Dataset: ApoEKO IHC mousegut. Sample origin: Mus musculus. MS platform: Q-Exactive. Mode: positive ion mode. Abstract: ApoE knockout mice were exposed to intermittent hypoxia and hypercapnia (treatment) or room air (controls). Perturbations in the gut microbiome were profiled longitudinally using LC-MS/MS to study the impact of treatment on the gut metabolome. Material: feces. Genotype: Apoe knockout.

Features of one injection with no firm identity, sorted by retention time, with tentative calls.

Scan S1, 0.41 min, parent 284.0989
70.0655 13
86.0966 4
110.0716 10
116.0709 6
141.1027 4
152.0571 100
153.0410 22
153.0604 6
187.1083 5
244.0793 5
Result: [M+H]+ of C10H13N5O5; best candidate, uncertain: Guanosine, Nc1nc2c(ncn2C2OC(CO)C(O)C2O)c(=O)[nH]1. Likely class: Purine nucleosides. Estimated probability 0.66.
Chance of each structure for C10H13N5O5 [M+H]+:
  0.66 Guanosine, Nc1nc2c(ncn2C2OC(CO)C(O)C2O)c(=O)[nH]1
  0.34 something else
Annotated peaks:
  70.0655 = C4H8N+
  110.0716 = C5H8N3+
  116.0709 = C5H10NO2+
  141.1027 = C7H13N2O+
  152.0571 = C5H6N5O+
  153.0410 = C5H5N4O2+

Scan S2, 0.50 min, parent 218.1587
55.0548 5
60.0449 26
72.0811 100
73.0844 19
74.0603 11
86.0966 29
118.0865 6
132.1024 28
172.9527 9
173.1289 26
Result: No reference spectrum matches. No formula scored well. Small ions: 86.0966 C5H12N+, 74.0603 C3H8NO+, 72.0811 C4H10N+, 60.0449 C2H6NO+. Possible markers: 86.0966 (leucine or isoleucine immonium).

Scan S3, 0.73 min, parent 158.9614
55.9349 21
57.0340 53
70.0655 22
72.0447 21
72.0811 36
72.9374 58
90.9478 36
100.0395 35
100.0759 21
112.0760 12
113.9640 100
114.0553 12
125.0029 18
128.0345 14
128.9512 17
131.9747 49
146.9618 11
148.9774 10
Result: Reads as iron adduct ion (FeC3H5NO3+). Estimated probability 0.96.

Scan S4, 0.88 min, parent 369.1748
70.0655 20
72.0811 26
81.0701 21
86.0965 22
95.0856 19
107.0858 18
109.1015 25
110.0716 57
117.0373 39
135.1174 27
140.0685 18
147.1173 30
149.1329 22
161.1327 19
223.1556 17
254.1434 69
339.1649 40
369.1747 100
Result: C14H26N4NaO6+; most likely C14H26N4O6 as [M+Na]+. No structure assigned. This ion alone may not settle the call. Estimated probability 0.84.
Annotated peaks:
  70.0655 = C4H8N+
  72.0811 = C4H10N+
  81.0701 = C6H9+
  86.0965 = C5H12N+
  95.0856 = C7H11+
  107.0858 = C8H11+
  109.1015 = C8H13+
  110.0716 = C5H8N3+
  135.1174 = C10H15+
  140.0685 = C5H11NNaO2+
  147.1173 = C11H15+
  149.1329 = C11H17+
  161.1327 = C12H17+
  223.1556 = C11H19N4O+
  339.1649 = C13H24N4NaO5+ (CH2O lost)
  369.1747 = C14H26N4NaO6+ (precursor)

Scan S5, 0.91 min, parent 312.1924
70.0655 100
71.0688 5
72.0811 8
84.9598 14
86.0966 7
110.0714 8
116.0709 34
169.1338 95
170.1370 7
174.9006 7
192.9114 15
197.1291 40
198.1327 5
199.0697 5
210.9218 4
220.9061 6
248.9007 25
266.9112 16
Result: [M+H]+ of C15H25N3O4; a weak lead is Pro-Val-Pro, CC(C)C(NC(=O)C1CCCN1)C(=O)N1CCCC1C(=O)O or something close to it. Likely class: Carboxylic acids and derivatives. Estimated probability 0.59.
Chance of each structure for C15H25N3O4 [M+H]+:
  0.59 Pro-Val-Pro, CC(C)C(NC(=O)C1CCCN1)C(=O)N1CCCC1C(=O)O
  0.06 Val-pro-pro, CC(C)C(N)C(=O)N1CCCC1C(=O)N1CCCC1C(=O)O
  0.35 something else
Annotated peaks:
  70.0655 = C4H8N+
  72.0811 = C4H10N+
  86.0966 = C5H12N+
  110.0714 = C5H8N3+
  116.0709 = C5H10NO2+
  169.1338 = C9H17N2O+
  197.1291 = C10H17N2O2+

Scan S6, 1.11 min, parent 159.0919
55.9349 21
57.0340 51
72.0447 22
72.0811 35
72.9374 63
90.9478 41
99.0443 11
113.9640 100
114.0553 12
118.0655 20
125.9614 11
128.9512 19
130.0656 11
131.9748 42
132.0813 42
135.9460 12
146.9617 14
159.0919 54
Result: Tentative composition C10H11N2+. Possibly formed in the source. Much of the strong signal is not assigned to this ion.

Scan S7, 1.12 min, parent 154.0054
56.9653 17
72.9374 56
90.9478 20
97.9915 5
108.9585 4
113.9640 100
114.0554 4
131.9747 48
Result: Reads as inorganic or metal-containing ion. Estimated probability 0.80.

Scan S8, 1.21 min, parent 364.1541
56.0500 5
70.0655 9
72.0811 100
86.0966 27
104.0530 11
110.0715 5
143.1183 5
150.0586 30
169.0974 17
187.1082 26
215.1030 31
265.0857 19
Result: [M+H]+ of C14H25N3O6S; a weak lead is Val-Asp-Met, CSCCC(NC(=O)C(CC(=O)O)NC(=O)C(N)C(C)C)C(=O)O or something close to it. Likely class: Polypeptides. Estimated probability 0.57.
Chance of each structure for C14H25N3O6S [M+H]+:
  0.57 Val-Asp-Met, CSCCC(NC(=O)C(CC(=O)O)NC(=O)C(N)C(C)C)C(=O)O
  0.43 something else
Annotated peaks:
  56.0500 = C3H6N+
  70.0655 = C4H8N+
  72.0811 = C4H10N+
  86.0966 = C5H12N+
  104.0530 = C4H10NS+
  110.0715 = C5H8N3+
  143.1183 = C7H15N2O+
  150.0586 = C5H12NO2S+
  169.0974 = C8H13N2O2+
  187.1082 = C8H15N2O3+
  215.1030 = C9H15N2O4+
  265.0857 = C9H17N2O5S+ (C5H9NO lost)

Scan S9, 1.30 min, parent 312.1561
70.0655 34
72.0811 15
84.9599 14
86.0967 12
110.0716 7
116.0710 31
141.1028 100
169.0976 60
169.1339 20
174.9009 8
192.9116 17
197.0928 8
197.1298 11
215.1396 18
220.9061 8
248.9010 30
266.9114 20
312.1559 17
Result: Tentative composition C14H22N3O5+. Estimated probability 0.62.
Annotated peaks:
  70.0655 = C4H8N+
  72.0811 = C4H10N+
  86.0967 = C5H12N+
  110.0716 = C5H8N3+
  116.0710 = C5H10NO2+
  141.1028 = C7H13N2O+
  169.0976 = C8H13N2O2+
  169.1339 = C9H17N2O+
  197.0928 = C9H13N2O3+
  197.1298 = C10H17N2O2+
  215.1396 = C10H19N2O3+ (C4H3NO2 lost)
  312.1559 = C14H22N3O5+ (precursor)

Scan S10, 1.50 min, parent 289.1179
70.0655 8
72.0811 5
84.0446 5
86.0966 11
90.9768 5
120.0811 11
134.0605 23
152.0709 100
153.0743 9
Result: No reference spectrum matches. Ranked ion formulas (unconfirmed): C15H17N2O4+ 0.16. Small ions: 152.0709 C8H10NO2+, 120.0811 C8H10N+, 86.0966 C5H12N+, 84.0446 C4H6NO+, 72.0811 C4H10N+, 70.0655 C4H8N+.

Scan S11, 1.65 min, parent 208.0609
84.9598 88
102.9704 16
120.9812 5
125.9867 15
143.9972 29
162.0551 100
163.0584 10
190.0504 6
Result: C10H10NO4+; most likely C10H9NO4 as [M+H]+. No structure assigned. Much of the strong signal is not assigned to this ion.

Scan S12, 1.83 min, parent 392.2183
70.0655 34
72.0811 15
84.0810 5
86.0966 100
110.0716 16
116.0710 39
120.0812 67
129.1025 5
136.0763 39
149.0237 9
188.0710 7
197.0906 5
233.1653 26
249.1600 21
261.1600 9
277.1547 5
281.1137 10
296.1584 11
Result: [M+H]+ of C20H29N3O5; a weak lead is Leu-Tyr-Pro, CC(C)CC(N)C(=O)NC(Cc1ccc(O)cc1)C(=O)N1CCCC1C(=O)O or something close to it. Likely class: Carboxylic acids and derivatives. Estimated probability 0.51.
Annotated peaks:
  70.0655 = C4H8N+
  72.0811 = C4H10N+
  84.0810 = C5H10N+
  86.0966 = C5H12N+
  110.0716 = C5H8N3+
  116.0710 = C5H10NO2+
  120.0812 = C8H10N+
  129.1025 = C6H13N2O+
  136.0763 = C8H10NO+
  149.0237 = C8H5O3+
  188.0710 = C11H10NO2+
  233.1653 = C14H21N2O+
  249.1600 = C14H21N2O2+
  261.1600 = C15H21N2O2+
  277.1547 = C15H21N2O3+
  281.1137 = C13H17N2O5+

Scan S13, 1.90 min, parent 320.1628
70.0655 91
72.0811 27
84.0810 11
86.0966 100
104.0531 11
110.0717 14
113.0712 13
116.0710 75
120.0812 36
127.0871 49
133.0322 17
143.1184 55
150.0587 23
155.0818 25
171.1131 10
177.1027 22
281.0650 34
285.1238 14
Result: C13H26N3O4S+; most likely C13H25N3O4S as [M+H]+. No structure assigned. This scan alone may not settle the call. Estimated probability 0.76.
Chance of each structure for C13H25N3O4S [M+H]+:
  0.15 Gly-Leu-Met, CSCCC(NC(=O)C(CC(C)C)NC(=O)CN)C(=O)O
  0.03 Gly-Ile-Met, CCC(C)C(NC(=O)CN)C(=O)NC(CCSC)C(=O)O
  0.82 something else
Annotated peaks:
  70.0655 = C4H8N+
  72.0811 = C4H10N+
  84.0810 = C5H10N+
  86.0966 = C5H12N+
  104.0531 = C4H10NS+
  110.0717 = C5H8N3+
  113.0712 = C5H9N2O+
  116.0710 = C5H10NO2+
  120.0812 = C8H10N+
  127.0871 = C6H11N2O+
  133.0322 = C5H9O2S+
  143.1184 = C7H15N2O+
  150.0587 = C5H12NO2S+
  155.0818 = C7H11N2O2+
  171.1131 = C8H15N2O2+
  177.1027 = C10H13N2O+

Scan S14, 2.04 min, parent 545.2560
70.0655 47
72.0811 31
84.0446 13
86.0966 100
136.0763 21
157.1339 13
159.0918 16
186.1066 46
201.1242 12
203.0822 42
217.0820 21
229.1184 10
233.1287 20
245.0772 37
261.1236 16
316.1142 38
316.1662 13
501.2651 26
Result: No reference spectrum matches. No formula scored well. Precursor loses CO2 to 501.2651. Small ions: 159.0918 C10H11N2+, 157.1339 C8H17N2O+, 136.0763 C8H10NO+, 86.0966 C5H12N+, 84.0446 C4H6NO+, 72.0811 C4H10N+, 70.0655 C4H8N+. Possible markers: 159.0918 (tryptophan immonium), 136.0763 (tyrosine immonium), 86.0966 (leucine or isoleucine immonium).

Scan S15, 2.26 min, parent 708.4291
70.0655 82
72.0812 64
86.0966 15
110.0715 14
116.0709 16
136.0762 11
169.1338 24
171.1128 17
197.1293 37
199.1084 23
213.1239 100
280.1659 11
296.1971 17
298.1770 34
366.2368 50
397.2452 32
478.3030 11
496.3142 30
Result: [M+H]+ of C34H57N7O9; a weak lead is CC(C)C(NC(=O)C(NC(=O)C1CCCN1C(=O)C(N)C(C)O)C(C)C)C(=O)NC(C(=O)N1CCCC1C(=O)N1CCCC1C(=O)O)C(C)C or something close to it. Likely class: Polypeptides. Estimated probability 0.51.
Chance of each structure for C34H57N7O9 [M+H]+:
  0.51 CC(C)C(NC(=O)C(NC(=O)C1CCCN1C(=O)C(N)C(C)O)C(C)C)C(=O)NC(C(=O)N1CCCC1C(=O)N1CCCC1C(=O)O)C(C)C
  0.49 something else
Annotated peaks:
  70.0655 = C4H8N+
  72.0812 = C4H10N+
  86.0966 = C5H12N+
  110.0715 = C5H8N3+
  116.0709 = C5H10NO2+
  136.0762 = C8H10NO+
  169.1338 = C9H17N2O+
  171.1128 = C8H15N2O2+
  197.1293 = C10H17N2O2+
  199.1084 = C9H15N2O3+
  213.1239 = C10H17N2O3+
  280.1659 = C14H22N3O3+
  296.1971 = C15H26N3O3+
  496.3142 = C24H42N5O6+

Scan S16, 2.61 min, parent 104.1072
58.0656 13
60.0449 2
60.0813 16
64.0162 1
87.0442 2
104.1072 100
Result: [M]+ of C5H14NO; a weak lead is Choline, C[N+](C)(C)CCO or something close to it. Likely class: Organonitrogen compounds. Estimated probability 0.67.
Chance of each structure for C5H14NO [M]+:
  0.47 Choline, C[N+](C)(C)CCO
  0.53 something else
Annotated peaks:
  58.0656 = C3H8N+ (C2H6O lost)
  60.0449 = C2H6NO+ (C3H8 lost)
  60.0813 = C3H10N+ (C2H4O lost)
  104.1072 = C5H14NO+ (precursor)

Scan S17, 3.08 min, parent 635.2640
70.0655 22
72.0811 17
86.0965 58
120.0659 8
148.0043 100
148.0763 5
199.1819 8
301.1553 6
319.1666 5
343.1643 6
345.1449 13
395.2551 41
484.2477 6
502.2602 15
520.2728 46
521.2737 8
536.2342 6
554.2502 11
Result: Tentative composition C26H48N2NaO10S2+. This ion alone may not settle the call. Estimated probability 0.88.
Annotated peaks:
  70.0655 = C4H8N+
  72.0811 = C4H10N+
  86.0965 = C5H12N+
  120.0659 = C4H10NO3+
  148.0043 = C2H7NNaO3S+
  148.0763 = C9H10NO+
  199.1819 = C11H23N2O+
  520.2728 = C23H47NNaO6S2+

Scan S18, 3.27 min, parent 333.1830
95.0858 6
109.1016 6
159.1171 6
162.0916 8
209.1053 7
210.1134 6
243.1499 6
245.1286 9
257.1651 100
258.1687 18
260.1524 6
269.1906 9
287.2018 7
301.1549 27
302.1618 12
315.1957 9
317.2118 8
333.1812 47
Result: C18H25N2O4+; most likely C18H24N2O4 as [M+H]+. No structure assigned. Estimated probability 0.72.
Annotated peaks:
  95.0858 = C7H11+
  109.1016 = C8H13+
  159.1171 = C12H15+
  162.0916 = C10H12NO+
  210.1134 = C11H16NO3+
  243.1499 = C15H19N2O+ (C3H6O3 lost)
  245.1286 = C14H17N2O2+ (C4H8O2 lost)
  257.1651 = C16H21N2O+ (C2H4O3 lost)
  301.1549 = C17H21N2O3+ (CH4O lost)
  333.1812 = C18H25N2O4+ (precursor)

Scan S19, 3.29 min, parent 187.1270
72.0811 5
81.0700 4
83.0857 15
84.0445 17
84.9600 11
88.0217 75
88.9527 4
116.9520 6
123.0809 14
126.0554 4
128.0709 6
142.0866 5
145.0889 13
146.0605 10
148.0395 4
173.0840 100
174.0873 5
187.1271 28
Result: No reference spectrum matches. No formula scored well. Small ions: 83.0857 C6H11+.

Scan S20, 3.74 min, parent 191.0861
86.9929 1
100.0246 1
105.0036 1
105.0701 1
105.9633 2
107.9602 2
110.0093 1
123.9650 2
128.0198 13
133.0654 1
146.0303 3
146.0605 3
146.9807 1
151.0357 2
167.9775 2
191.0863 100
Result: Tentative composition C15H11+. Possibly formed in the source.

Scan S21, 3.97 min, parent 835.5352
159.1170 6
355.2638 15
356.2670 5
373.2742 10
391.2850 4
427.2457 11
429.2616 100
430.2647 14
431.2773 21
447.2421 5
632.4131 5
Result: Tentative composition C48H76NaO10+. Likely class: Steroids and steroid derivatives. Estimated probability 0.85.
Annotated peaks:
  159.1170 = C12H15+
  355.2638 = C24H35O2+
  373.2742 = C24H37O3+
  391.2850 = C24H39O4+
  427.2457 = C24H36NaO5+
  429.2616 = C24H38NaO5+
  431.2773 = C24H40NaO5+

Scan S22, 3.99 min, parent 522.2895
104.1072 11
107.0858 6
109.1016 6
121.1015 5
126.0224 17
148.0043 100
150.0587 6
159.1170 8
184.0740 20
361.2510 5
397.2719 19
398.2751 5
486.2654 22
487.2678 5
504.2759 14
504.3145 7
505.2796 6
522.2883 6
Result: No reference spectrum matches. No formula scored well. Small ions: 159.1170 C12H15+, 109.1016 C8H13+, 107.0858 C8H11+, 104.1072 C5H14NO+.

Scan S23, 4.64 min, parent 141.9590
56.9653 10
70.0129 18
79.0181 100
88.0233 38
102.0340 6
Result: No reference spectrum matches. No formula scored well.

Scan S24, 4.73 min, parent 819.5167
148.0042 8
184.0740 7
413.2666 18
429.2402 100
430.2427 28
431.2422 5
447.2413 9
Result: Tentative composition C48H76KO8+. This ion alone may not settle the call. Estimated probability 0.83.
Annotated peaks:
  413.2666 = C21H42KO5+
  429.2402 = C24H38KO4+

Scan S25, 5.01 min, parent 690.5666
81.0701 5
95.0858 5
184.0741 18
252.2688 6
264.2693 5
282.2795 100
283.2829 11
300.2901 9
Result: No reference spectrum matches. Ranked ion formulas (unconfirmed): C42H76NO6+ 0.79. The first would be C42H72O6 as [M+NH4]+. Assuming C42H76NO6+: fragments: 300.2901 C18H38NO2+, 282.2795 C18H36NO+, 264.2693 C18H34N+, 252.2688 C17H34N+, 95.0858 C7H11+, 81.0701 C6H9+.
